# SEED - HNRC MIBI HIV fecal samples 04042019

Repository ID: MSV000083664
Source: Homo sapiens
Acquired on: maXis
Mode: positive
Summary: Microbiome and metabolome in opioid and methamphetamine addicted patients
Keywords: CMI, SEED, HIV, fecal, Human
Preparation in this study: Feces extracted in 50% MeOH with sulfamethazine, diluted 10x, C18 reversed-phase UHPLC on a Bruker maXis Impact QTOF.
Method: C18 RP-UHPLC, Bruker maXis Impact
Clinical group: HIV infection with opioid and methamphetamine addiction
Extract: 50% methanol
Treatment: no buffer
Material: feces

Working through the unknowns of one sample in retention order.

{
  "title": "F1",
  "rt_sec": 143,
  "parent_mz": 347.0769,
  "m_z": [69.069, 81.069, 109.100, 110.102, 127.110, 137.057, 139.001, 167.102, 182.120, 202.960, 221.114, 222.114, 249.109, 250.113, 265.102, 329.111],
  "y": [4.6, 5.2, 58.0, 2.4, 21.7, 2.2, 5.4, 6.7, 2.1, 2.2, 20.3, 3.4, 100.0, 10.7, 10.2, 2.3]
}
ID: Ion C12H20NaO8S+, likely [M+Na]+ of C12H20O8S; structure open.
Annotated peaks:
  249.109 = C12H18NaO4+
  221.114 = C11H18NaO3+
  127.110 = C8H15O+
  81.069 = C6H9+
  69.069 = C5H9+

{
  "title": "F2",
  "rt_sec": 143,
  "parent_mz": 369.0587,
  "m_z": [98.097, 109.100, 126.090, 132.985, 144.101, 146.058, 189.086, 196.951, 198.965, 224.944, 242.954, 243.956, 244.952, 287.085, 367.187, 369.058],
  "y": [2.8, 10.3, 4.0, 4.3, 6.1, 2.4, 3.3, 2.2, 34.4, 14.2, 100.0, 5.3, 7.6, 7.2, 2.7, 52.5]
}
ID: Reads as inorganic or metal-containing ion.

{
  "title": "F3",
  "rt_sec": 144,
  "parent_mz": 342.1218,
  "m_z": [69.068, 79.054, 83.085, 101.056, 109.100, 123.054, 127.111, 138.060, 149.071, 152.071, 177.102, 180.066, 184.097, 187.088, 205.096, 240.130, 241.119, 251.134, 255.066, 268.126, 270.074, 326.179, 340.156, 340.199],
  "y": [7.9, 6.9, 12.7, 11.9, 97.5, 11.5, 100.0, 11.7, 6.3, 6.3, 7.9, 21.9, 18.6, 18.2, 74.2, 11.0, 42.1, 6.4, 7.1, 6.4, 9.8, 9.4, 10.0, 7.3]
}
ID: Tentative composition C12H24NO8S+. Another ion of the same compound would help confirm this.
Annotated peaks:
  184.097 = C9H14NO3+
  180.066 = C9H10NO3+
  152.071 = C8H10NO2+
  127.111 = C8H15O+
  109.100 = C8H13+
  83.085 = C6H11+
  79.054 = C6H7+
  69.068 = C5H9+

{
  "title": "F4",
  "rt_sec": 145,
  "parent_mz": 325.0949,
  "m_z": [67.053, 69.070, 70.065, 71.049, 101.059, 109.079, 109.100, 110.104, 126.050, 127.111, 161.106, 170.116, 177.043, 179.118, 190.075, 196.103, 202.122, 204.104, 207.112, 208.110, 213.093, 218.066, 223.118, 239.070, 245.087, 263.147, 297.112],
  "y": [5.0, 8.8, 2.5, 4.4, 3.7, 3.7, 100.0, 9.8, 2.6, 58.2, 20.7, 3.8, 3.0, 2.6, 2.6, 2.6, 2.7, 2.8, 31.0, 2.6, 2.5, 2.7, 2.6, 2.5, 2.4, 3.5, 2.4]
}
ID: Ion C12H21O8S+, likely [M+H]+ of C12H20O8S; structure open. Another ion of the same compound would help confirm this.
Annotated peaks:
  127.111 = C8H15O+
  109.100 = C8H13+
  71.049 = C4H7O+
  69.070 = C5H9+
  67.053 = C5H7+

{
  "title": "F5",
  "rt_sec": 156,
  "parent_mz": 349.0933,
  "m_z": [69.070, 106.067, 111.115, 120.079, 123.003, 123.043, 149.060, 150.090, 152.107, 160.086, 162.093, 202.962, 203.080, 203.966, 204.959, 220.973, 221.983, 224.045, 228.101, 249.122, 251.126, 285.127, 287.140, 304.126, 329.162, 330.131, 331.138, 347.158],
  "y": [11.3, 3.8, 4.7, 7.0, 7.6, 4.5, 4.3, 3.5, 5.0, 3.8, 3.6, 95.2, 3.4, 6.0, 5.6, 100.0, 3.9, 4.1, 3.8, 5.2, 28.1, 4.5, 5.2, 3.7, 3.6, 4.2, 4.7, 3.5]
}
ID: Ion C12H22NaO8S+, likely [M+Na]+ of C12H22O8S; structure open.
Annotated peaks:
  251.126 = C12H20NaO4+
  220.973 = C4H6NaO7S+
  202.962 = C4H4NaO6S+
  149.060 = C9H9O2+
  123.043 = C7H7O2+
  111.115 = C8H15+
  69.070 = C5H9+

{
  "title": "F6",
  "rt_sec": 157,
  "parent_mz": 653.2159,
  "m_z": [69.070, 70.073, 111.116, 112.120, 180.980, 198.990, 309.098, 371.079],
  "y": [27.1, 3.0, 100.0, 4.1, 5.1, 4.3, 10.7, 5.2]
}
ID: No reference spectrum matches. No formula scored well. Small ions: 111.116 C8H15+, 69.070 C5H9+.

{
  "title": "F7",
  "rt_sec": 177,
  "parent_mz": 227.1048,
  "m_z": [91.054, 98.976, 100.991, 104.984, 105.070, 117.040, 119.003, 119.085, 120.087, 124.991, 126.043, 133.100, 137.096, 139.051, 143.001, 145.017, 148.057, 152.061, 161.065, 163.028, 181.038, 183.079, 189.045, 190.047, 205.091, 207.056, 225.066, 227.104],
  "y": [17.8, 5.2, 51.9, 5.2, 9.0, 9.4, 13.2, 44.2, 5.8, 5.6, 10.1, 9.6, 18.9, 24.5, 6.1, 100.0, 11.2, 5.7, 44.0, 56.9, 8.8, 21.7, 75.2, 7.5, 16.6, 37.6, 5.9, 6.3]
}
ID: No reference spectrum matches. No formula scored well. Small ions: 119.085 C9H11+, 105.070 C8H9+, 91.054 C7H7+. Possible markers: 91.054 (benzyl or tropylium).

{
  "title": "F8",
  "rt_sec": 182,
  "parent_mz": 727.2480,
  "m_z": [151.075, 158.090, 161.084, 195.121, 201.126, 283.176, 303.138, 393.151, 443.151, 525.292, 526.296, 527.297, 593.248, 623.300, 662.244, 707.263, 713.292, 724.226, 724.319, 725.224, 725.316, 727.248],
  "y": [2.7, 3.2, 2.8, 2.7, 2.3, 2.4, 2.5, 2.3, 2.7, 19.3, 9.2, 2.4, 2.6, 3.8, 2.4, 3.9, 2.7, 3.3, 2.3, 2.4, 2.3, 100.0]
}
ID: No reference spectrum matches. No formula scored well.

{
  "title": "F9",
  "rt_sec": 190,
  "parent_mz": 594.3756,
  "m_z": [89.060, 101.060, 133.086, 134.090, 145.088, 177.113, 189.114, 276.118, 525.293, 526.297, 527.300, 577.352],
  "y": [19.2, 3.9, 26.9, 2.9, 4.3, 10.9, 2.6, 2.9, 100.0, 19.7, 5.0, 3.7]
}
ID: Ion C25H56NO14+, likely [M+NH4]+ of C25H52O14; structure open. Much of the strong signal is not assigned to this ion.

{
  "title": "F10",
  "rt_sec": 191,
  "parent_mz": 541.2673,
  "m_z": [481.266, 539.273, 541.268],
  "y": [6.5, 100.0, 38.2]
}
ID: Tentative composition C22H46KO12+. Another ion of the same compound would help confirm this. Much of the strong signal is not assigned to this ion.

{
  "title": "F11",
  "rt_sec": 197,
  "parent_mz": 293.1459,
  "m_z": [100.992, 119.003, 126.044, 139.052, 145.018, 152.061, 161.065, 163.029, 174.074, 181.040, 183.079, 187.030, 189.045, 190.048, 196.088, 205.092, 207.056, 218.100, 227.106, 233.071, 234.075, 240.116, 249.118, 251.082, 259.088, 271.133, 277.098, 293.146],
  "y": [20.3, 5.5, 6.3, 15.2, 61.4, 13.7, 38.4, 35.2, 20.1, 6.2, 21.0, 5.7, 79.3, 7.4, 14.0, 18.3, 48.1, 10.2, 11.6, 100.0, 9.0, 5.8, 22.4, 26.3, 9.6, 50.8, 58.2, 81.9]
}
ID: Reads as calcium adduct ion (CaC15H25O3+).

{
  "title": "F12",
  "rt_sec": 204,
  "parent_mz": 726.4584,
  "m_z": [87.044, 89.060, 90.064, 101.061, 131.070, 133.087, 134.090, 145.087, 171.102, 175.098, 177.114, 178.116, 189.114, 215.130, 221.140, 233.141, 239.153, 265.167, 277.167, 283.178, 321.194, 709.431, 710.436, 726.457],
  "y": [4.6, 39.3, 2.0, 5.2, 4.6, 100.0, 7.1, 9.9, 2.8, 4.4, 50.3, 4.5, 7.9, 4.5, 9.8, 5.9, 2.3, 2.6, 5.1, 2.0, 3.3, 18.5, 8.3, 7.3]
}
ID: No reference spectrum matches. Formula candidates: C42H64NO9+, score 0.34. Losses from the precursor: NH3 to 709.431. Small ions: 101.061 C5H9O2+, 89.060 C4H9O2+. Possible markers: 89.060 (polyethylene glycol unit).

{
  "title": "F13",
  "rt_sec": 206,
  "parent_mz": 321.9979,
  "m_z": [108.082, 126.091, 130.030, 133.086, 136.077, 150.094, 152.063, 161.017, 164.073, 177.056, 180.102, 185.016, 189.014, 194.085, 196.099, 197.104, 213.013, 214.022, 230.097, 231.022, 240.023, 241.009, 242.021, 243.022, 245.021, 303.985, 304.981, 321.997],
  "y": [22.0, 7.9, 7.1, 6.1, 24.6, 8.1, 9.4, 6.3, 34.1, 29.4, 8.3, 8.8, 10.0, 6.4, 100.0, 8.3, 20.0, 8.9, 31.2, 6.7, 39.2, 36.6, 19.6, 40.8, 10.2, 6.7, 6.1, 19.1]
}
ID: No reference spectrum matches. No formula scored well. Small ions: 108.082 C7H10N+.

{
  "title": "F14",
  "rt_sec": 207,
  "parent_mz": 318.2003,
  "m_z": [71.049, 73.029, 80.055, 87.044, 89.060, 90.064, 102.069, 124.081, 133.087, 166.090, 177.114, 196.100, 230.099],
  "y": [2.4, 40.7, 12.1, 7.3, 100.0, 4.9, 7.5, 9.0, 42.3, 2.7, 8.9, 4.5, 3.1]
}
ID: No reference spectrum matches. No formula scored well. Small ions: 89.060 C4H9O2+, 87.044 C4H7O2+, 73.029 C3H5O2+. Possible markers: 89.060 (polyethylene glycol unit).

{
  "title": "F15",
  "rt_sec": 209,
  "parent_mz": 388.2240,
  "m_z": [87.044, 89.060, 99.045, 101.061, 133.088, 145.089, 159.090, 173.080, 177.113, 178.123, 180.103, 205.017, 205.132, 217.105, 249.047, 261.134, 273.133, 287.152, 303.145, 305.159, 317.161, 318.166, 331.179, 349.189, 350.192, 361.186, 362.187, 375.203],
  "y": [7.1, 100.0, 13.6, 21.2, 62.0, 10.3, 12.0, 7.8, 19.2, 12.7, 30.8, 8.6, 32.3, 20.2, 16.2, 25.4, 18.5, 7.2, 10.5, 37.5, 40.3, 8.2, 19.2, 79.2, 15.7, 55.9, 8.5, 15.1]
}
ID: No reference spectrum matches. No formula scored well. Small ions: 101.061 C5H9O2+, 89.060 C4H9O2+, 87.044 C4H7O2+. Possible markers: 89.060 (polyethylene glycol unit).

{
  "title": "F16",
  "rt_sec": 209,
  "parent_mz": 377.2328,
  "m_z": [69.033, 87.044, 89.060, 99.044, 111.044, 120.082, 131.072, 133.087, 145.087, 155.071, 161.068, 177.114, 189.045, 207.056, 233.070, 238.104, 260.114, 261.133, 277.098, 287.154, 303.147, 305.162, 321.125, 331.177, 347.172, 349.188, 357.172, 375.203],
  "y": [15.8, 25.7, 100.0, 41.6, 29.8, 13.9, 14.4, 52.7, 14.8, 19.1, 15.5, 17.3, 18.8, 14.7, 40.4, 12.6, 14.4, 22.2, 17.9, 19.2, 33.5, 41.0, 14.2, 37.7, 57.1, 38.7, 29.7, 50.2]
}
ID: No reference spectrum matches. No formula scored well. Small ions: 89.060 C4H9O2+, 87.044 C4H7O2+. Possible markers: 89.060 (polyethylene glycol unit).

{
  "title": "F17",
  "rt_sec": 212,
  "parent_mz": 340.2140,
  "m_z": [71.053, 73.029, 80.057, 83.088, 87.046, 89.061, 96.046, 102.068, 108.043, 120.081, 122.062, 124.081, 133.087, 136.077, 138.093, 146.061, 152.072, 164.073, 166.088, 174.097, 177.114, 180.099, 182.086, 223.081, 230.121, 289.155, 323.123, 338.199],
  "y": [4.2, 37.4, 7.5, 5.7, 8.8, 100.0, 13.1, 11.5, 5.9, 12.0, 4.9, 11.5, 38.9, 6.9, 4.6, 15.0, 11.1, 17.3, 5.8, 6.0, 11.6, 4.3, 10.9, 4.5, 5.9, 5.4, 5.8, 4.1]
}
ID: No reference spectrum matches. No formula scored well. Small ions: 120.081 C8H10N+, 89.061 C4H9O2+, 73.029 C3H5O2+. Possible markers: 89.061 (polyethylene glycol unit).

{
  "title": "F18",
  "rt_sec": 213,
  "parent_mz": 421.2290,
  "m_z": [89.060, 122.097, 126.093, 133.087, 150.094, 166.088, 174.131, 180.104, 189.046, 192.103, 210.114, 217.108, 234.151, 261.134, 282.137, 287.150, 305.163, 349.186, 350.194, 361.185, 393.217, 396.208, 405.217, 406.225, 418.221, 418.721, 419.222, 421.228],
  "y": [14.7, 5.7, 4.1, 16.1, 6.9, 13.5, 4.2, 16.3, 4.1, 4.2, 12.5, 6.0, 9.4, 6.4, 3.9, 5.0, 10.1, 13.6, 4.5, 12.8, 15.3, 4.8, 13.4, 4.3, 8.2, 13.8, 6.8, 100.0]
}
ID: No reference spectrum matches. No formula scored well. Small ions: 122.097 C8H12N+, 89.060 C4H9O2+. Possible markers: 89.060 (polyethylene glycol unit).

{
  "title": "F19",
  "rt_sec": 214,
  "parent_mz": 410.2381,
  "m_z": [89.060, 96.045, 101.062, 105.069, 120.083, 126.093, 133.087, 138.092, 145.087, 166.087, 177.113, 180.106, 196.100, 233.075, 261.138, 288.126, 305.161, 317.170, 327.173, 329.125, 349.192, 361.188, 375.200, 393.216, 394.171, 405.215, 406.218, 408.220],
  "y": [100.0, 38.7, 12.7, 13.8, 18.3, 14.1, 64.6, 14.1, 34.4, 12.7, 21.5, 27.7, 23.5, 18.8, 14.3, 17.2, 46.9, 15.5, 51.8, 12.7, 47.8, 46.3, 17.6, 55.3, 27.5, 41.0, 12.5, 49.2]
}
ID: Tentative composition C18H36NO9+.
